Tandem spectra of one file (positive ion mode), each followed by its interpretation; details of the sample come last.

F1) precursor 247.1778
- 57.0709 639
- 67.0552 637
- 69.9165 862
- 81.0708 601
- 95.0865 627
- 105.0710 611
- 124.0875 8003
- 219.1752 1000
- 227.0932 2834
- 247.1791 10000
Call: [M+Na]+ of C13H24N2O, probably Dicyclohexylurea, O=C(NC1CCCCC1)NC1CCCCC1. Class: Organic carbonic acids and derivatives. Another ion of the same compound would help confirm this. RT 167 s.
Peak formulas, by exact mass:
  57.0709 = C4H9+
  67.0552 = C5H7+
  81.0708 = C6H9+
  95.0865 = C7H11+
  105.0710 = C8H9+
  247.1791 = C13H24N2NaO+ (precursor)

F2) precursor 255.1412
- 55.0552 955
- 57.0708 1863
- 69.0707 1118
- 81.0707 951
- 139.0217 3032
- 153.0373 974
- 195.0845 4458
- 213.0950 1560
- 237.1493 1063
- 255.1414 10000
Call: Ion formula probably C14H23O2S+. RT 163 s.
Peak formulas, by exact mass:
  55.0552 = C4H7+
  57.0708 = C4H9+
  69.0707 = C5H9+
  81.0707 = C6H9+
  139.0217 = C7H7OS+
  153.0373 = C8H9OS+
  195.0845 = C11H15OS+
  213.0950 = C11H17O2S+
  255.1414 = C14H23O2S+ (precursor)

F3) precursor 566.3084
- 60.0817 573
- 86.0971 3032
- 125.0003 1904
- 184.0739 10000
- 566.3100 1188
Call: Ion formula probably C24H50NNaO10P+. Another ion of the same compound would help confirm this. RT 154 s.
Peak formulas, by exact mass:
  60.0817 = C3H10N+
  86.0971 = C5H12N+
  566.3100 = C24H50NNaO10P+ (precursor)

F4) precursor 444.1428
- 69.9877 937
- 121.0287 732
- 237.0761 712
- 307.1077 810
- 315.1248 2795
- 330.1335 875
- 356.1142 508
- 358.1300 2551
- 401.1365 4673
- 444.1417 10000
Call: Likely metal adduct ion. RT 150 s.

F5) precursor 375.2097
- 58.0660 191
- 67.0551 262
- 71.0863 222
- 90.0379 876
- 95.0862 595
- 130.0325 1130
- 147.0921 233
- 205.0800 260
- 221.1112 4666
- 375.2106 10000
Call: Tentative formulas, best first: C21H31N2O2S+, score 0.80. The first would be C21H30N2O2S as [M+H]+. Assuming C21H31N2O2S+: assigned ions: 221.1112 C12H17N2S+, 205.0800 C11H13N2S+, 147.0921 C9H11N2+, 130.0325 C5H8NOS+, 95.0862 C7H11+, 90.0379 C3H8NS+, 71.0863 C5H11+, 67.0551 C5H7+, 58.0660 C3H8N+. RT 159 s.

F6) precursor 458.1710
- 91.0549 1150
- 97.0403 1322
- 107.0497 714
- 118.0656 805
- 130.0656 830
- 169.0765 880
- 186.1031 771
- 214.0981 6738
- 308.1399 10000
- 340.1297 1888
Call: Ion formula probably C26H24N3O5+. RT 152 s.
Peak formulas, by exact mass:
  91.0549 = C7H7+
  97.0403 = C4H5N2O+
  107.0497 = C7H7O+
  118.0656 = C8H8N+
  130.0656 = C9H8N+
  169.0765 = C11H9N2+
  186.1031 = C11H12N3+
  214.0981 = C12H12N3O+
  308.1399 = C18H18N3O2+
  340.1297 = C18H18N3O4+

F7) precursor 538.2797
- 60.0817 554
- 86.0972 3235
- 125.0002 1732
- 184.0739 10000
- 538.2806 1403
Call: Small ions: 86.0972 C5H12N+, 60.0817 C3H10N+. Tentative formulas, best first: C24H45NO10P+, score 0.35. RT 150 s.

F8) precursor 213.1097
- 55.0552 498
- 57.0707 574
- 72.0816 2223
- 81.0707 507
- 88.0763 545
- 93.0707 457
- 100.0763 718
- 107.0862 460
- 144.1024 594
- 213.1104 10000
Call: Ion formula probably C9H18NaO4+. RT 152 s.

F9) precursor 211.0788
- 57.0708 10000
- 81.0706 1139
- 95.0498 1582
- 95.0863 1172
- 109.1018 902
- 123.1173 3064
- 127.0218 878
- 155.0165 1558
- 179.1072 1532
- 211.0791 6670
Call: Ion formula probably C11H15O2S+. RT 159 s.
Peak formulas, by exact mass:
  57.0708 = C4H9+
  81.0706 = C6H9+
  95.0498 = C6H7O+
  95.0863 = C7H11+
  109.1018 = C8H13+
  123.1173 = C9H15+
  127.0218 = C6H7OS+
  155.0165 = C7H7O2S+
  179.1072 = C11H15O2+
  211.0791 = C11H15O2S+ (precursor)

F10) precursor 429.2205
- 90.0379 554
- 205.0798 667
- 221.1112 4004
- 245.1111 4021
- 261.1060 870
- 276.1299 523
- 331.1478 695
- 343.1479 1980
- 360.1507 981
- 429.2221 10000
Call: Tentative formulas, best first: C24H33N2O3S+, score 0.68. The first would be C24H32N2O3S as [M+H]+. Assuming C24H33N2O3S+: peaks explained: 343.1479 C19H23N2O2S+, 331.1478 C18H23N2O2S+, 261.1060 C14H17N2OS+, 245.1111 C14H17N2S+, 221.1112 C12H17N2S+, 205.0798 C11H13N2S+, 90.0379 C3H8NS+. RT 156 s.

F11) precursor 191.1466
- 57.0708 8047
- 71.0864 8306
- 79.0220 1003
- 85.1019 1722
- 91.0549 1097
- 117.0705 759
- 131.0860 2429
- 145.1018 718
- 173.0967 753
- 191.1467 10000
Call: Ion C10H23OS+, likely [M+H]+ of C10H22OS; structure open. RT 165 s.
Peak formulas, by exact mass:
  57.0708 = C4H9+
  71.0864 = C5H11+
  79.0220 = C2H7OS+
  85.1019 = C6H13+
  191.1467 = C10H23OS+ (precursor)

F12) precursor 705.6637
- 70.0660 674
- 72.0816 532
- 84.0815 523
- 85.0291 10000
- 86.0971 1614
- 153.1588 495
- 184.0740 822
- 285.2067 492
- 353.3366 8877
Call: Possibly a dimer of the ion at 353.3366. Small ions: 86.0971 C5H12N+, 85.0291 C4H5O2+, 84.0815 C5H10N+, 72.0816 C4H10N+, 70.0660 C4H8N+. RT 165 s.

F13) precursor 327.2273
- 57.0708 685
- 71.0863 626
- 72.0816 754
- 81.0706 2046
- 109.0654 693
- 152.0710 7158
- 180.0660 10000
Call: Ion C17H31N2O4+, likely [M+NH4]+ of C17H27NO4; structure open. Much of the strong signal is not assigned to this ion. RT 160 s.

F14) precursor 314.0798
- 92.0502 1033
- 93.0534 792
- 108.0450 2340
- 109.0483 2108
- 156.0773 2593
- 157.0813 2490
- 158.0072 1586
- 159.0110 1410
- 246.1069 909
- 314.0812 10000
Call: Small ions: 156.0773 C6H10N3O2+, 108.0450 C6H6NO+, 92.0502 C6H6N+. RT 152 s.

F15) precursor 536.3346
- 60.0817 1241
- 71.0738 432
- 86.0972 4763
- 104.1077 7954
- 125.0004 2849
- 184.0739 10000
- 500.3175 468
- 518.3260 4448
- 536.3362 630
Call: Tentatively the lipid LPC 18:2;O (C26H50NO8P, [M+H]+). RT 163 s.
Peak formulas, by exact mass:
  60.0817 = C3H10N+
  86.0972 = C5H12N+
  104.1077 = C5H14NO+
  125.0004 = C2H6O4P+
  184.0739 = C5H15NO4P+
  500.3175 = C26H47NO6P+
  518.3260 = C26H49NO7P+
  536.3362 = C26H51NO8P+ (precursor)

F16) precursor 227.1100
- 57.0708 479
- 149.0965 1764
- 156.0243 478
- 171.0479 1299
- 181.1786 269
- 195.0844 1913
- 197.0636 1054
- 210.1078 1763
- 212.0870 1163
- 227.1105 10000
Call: Ion C12H19O2S+, likely [M+H]+ of C12H18O2S; structure open. RT 155 s.
Peak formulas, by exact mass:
  57.0708 = C4H9+
  149.0965 = C10H13O+
  156.0243 = C7H8O2S+•
  171.0479 = C8H11O2S+
  195.0844 = C11H15OS+
  197.0636 = C10H13O2S+
  210.1078 = C12H18OS+•
  212.0870 = C11H16O2S+•
  227.1105 = C12H19O2S+ (precursor)

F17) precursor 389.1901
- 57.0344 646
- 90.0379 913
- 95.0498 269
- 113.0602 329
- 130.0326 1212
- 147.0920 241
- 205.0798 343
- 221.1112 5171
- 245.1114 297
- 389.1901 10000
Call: Ion C21H29N2O3S+, likely [M+H]+ of C21H28N2O3S; structure open. Class: Benzene and substituted derivatives. RT 148 s.
Peak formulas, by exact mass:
  57.0344 = C3H5O+
  90.0379 = C3H8NS+
  95.0498 = C6H7O+
  113.0602 = C6H9O2+
  130.0326 = C5H8NOS+
  147.0920 = C9H11N2+
  205.0798 = C11H13N2S+
  221.1112 = C12H17N2S+
  245.1114 = C14H17N2S+
  389.1901 = C21H29N2O3S+ (precursor)

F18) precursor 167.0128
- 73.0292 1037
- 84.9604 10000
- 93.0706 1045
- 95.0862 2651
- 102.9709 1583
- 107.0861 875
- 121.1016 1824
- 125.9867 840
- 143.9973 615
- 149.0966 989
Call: Reads as calcium adduct ion (CaC5H7N2O2+). RT 160 s.

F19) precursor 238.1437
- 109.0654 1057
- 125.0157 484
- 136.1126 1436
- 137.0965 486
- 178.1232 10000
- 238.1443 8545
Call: Ion C13H20NO3+, likely [M+H]+ of C13H19NO3; structure open. Class: Azoles. RT 164 s.
Peak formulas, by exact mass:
  109.0654 = C7H9O+
  136.1126 = C9H14N+
  137.0965 = C9H13O+
  178.1232 = C11H16NO+
  238.1443 = C13H20NO3+ (precursor)

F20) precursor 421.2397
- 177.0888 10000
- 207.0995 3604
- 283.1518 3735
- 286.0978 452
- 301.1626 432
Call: [M+H]+ of C16H32N6O7, probably COCOCN(COC)c1nc(N(COC)COC)nc(N(COC)COC)n1. Class: Organonitrogen compounds. RT 158 s.
Peak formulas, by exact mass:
  283.1518 = C10H23N2O7+
  301.1626 = C11H21N6O4+
Possible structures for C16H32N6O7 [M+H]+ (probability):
  75% COCOCN(COC)c1nc(N(COC)COC)nc(N(COC)COC)n1
  25% other

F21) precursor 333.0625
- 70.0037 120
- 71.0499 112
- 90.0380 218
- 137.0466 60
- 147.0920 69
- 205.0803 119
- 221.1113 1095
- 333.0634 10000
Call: Small ions: 147.0920 C9H11N2+, 137.0466 C5H5N4O+, 71.0499 C4H7O+. RT 152 s.

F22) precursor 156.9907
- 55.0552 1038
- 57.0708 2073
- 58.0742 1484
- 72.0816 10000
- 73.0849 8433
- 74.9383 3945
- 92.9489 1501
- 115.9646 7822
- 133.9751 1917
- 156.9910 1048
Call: Not annotated. RT 153 s.

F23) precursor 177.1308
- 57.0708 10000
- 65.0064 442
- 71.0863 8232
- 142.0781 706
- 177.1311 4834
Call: Ion C9H21OS+, likely [M+H]+ of C9H20OS; structure open. RT 159 s.
Peak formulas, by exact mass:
  57.0708 = C4H9+
  65.0064 = CH5OS+
  71.0863 = C5H11+
  177.1311 = C9H21OS+ (precursor)

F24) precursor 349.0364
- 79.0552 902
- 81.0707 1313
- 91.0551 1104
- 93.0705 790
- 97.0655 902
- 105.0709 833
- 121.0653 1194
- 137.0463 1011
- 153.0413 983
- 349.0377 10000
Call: Small ions: 105.0709 C8H9+, 97.0655 C6H9O+, 93.0705 C7H9+, 91.0551 C7H7+, 81.0707 C6H9+, 79.0552 C6H7+. Often a marker: 91.0551 (benzyl or tropylium); isomers are possible. Tentative formulas, best first: C10H14N4O6PS+, score 0.13. RT 152 s.

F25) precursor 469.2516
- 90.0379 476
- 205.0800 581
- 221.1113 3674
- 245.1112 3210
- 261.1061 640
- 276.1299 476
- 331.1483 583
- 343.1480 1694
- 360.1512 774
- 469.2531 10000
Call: Tentative formulas, best first: C27H37N2O3S+, score 0.65. The first would be C27H36N2O3S as [M+H]+. Assuming C27H37N2O3S+: peaks explained: 343.1480 C19H23N2O2S+, 331.1483 C18H23N2O2S+, 261.1061 C14H17N2OS+, 245.1112 C14H17N2S+, 221.1113 C12H17N2S+, 205.0800 C11H13N2S+, 90.0379 C3H8NS+. RT 162 s.

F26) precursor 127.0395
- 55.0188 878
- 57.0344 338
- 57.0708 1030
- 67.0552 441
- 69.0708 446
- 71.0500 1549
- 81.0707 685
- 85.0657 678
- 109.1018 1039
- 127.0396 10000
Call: Composition C6H7O3+; not identified further. RT 147 s.

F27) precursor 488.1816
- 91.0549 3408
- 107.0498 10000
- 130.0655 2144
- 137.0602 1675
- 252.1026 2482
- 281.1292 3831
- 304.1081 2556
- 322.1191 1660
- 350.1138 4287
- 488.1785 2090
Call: Ion C27H26N3O6+, likely [M+H]+ of C27H25N3O6; structure open. RT 155 s.
Peak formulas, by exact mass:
  91.0549 = C7H7+
  107.0498 = C7H7O+
  130.0655 = C9H8N+
  137.0602 = C8H9O2+
  252.1026 = C16H14NO2+
  281.1292 = C17H17N2O2+
  304.1081 = C15H16N2O5+•
  322.1191 = C18H16N3O3+
  350.1138 = C19H16N3O4+

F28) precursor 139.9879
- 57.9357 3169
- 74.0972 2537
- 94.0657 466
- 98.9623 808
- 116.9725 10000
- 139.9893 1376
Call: Likely inorganic or metal-containing ion. RT 154 s.

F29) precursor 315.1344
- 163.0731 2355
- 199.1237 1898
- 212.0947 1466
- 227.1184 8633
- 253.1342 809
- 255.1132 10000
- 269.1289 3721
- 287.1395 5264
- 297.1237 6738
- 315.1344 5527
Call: Tentatively C=CC1=C(C)C(=O)NC1=Cc1[nH]c(C=O)c(CCC(=O)O)c1C or a related isomer (C17H18N2O4, [M+H]+). Class: Tetrapyrroles and derivatives. RT 150 s.
Peak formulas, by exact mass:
  163.0731 = C5H11N2O4+
  199.1237 = C13H15N2+
  212.0947 = C13H12N2O+•
  227.1184 = C14H15N2O+
  253.1342 = C16H17N2O+
  255.1132 = C15H15N2O2+
  269.1289 = C16H17N2O2+
  287.1395 = C16H19N2O3+
  297.1237 = C17H17N2O3+
  315.1344 = C17H19N2O4+ (precursor)
Possible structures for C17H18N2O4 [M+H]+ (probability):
  41% C=CC1=C(C)C(=O)NC1=Cc1[nH]c(C=O)c(CCC(=O)O)c1C
  23% C=CC1=C(C)C(=Cc2[nH]c(C=O)c(CCC(=O)O)c2C)NC1=O
  36% other

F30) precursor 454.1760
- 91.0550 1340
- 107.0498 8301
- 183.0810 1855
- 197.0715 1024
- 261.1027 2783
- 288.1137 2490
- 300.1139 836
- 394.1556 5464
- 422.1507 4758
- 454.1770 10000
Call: Ion C27H24N3O4+, likely [M+H]+ of C27H23N3O4; structure open. RT 166 s.
Peak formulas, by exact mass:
  91.0550 = C7H7+
  107.0498 = C7H7O+
  183.0810 = C13H11O+
  197.0715 = C12H9N2O+
  261.1027 = C17H13N2O+
  288.1137 = C18H14N3O+
  300.1139 = C19H14N3O+
  394.1556 = C25H20N3O2+
  422.1507 = C26H20N3O3+
  454.1770 = C27H24N3O4+ (precursor)
Possible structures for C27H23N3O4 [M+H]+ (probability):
  20% COC1(Cc2ccc(O)cc2)N=C2C(Cc3ccccc3)=NC(c3ccc(O)cc3)=CN2C1=O (in silico)
  80% other

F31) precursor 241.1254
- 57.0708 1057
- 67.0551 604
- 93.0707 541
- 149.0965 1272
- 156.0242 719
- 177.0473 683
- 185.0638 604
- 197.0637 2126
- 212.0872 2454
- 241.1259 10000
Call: Ion formula probably C13H21O2S+. RT 160 s.
Peak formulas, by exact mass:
  57.0708 = C4H9+
  67.0551 = C5H7+
  93.0707 = C7H9+
  149.0965 = C10H13O+
  156.0242 = C7H8O2S+•
  185.0638 = C9H13O2S+
  197.0637 = C10H13O2S+
  212.0872 = C11H16O2S+•
  241.1259 = C13H21O2S+ (precursor)

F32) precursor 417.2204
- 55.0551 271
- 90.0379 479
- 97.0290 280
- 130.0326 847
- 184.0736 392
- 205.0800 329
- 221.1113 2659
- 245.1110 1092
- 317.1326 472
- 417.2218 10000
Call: Tentative formulas, best first: C23H33N2O3S+, score 0.69. The first would be C23H32N2O3S as [M+H]+. Assuming C23H33N2O3S+: fragments: 317.1326 C17H21N2O2S+, 245.1110 C14H17N2S+, 221.1113 C12H17N2S+, 205.0800 C11H13N2S+, 130.0326 C5H8NOS+, 97.0290 C5H5O2+, 90.0379 C3H8NS+, 55.0551 C4H7+. RT 163 s.

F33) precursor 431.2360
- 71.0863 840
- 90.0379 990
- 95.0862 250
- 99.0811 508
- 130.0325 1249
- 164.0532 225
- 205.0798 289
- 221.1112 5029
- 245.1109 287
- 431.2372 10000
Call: Tentative formulas, best first: C24H35N2O3S+, score 0.83. The first would be C24H34N2O3S as [M+H]+. Assuming C24H35N2O3S+: fragments: 221.1112 C12H17N2S+, 205.0798 C11H13N2S+, 164.0532 C9H10NS+, 130.0325 C5H8NOS+, 99.0811 C6H11O+, 95.0862 C7H11+, 90.0379 C3H8NS+, 71.0863 C5H11+. RT 158 s.

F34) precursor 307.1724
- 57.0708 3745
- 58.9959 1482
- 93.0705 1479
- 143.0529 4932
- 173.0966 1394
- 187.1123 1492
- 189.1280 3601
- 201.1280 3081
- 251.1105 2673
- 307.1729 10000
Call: Losses from the precursor: C4H8 to 251.1105. Tentative formulas, best first: C18H27O2S+, score 0.87. Assuming C18H27O2S+: fragment formulas: 251.1105 C14H19O2S+, 201.1280 C14H17O+, 189.1280 C13H17O+, 187.1123 C13H15O+, 173.0966 C12H13O+, 143.0529 C7H11OS+, 93.0705 C7H9+, 58.9959 C2H3S+, 57.0708 C4H9+. RT 168 s.

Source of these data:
Organism: Mus musculus
Instrument: Q Exactive Plus
Study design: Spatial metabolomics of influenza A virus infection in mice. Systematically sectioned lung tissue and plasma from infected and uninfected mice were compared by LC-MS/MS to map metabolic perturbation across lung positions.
This injection: material: lung tissue; health: healthy; treatment: uninfected control; method: C8 reverse phase, positive polarity, ddMS2, Q Exactive Plus; extract: methanol-water then dichloromethane-methanol
Data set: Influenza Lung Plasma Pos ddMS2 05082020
